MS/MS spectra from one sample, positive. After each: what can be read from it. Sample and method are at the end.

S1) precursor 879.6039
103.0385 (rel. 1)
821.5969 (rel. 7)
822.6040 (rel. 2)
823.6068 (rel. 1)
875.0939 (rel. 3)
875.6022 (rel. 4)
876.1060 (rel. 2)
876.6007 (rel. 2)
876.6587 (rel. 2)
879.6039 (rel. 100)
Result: Low-mass fragments fit 103.0385 C4H7O3+. RT = 487 s

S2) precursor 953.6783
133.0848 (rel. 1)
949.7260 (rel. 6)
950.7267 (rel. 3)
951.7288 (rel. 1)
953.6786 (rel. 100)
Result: Ion formula probably C48H98NaO16+. Another ion of the same compound would help confirm this. RT = 487 s

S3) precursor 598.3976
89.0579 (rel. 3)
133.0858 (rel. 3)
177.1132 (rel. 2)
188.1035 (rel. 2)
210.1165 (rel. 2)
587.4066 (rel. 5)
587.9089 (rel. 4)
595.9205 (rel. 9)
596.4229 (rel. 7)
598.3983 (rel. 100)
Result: Low-mass fragments fit 133.0858 C6H13O3+. Possible markers: 133.0858 (polyethylene glycol unit). RT = 482 s

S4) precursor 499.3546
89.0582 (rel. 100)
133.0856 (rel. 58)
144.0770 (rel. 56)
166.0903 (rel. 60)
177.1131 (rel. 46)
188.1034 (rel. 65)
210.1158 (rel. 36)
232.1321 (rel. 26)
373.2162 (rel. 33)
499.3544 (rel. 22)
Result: Low-mass fragments fit 133.0856 C6H13O3+. Possible markers: 133.0856 (polyethylene glycol unit). RT = 487 s

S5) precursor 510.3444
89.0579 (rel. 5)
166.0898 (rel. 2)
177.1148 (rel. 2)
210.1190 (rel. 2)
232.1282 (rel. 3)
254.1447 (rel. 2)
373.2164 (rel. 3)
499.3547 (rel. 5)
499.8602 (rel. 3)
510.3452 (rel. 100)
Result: Ion formula probably C25H54NO5P2+. This scan alone may not settle the call. RT = 487 s

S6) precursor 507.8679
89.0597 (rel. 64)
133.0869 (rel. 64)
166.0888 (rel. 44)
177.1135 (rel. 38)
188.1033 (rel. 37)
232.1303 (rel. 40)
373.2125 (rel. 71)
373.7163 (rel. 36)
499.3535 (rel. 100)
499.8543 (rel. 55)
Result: Low-mass fragments fit 89.0597 C4H9O2+. Possible markers: 89.0597 (polyethylene glycol unit). RT = 487 s

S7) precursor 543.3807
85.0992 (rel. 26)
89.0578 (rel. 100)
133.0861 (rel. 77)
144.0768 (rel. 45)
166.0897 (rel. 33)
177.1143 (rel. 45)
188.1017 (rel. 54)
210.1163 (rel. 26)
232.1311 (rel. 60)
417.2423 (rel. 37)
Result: Low-mass fragments fit 133.0861 C6H13O3+. Possible markers: 133.0861 (polyethylene glycol unit). RT = 484 s

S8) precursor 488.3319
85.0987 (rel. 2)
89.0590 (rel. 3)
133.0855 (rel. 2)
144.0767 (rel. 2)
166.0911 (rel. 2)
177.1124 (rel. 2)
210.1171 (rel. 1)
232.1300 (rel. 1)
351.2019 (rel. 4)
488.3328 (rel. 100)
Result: Low-mass fragments fit 133.0855 C6H13O3+, 89.0590 C4H9O2+. Possible markers: 133.0855 (polyethylene glycol unit), 89.0590 (polyethylene glycol unit). RT = 488 s
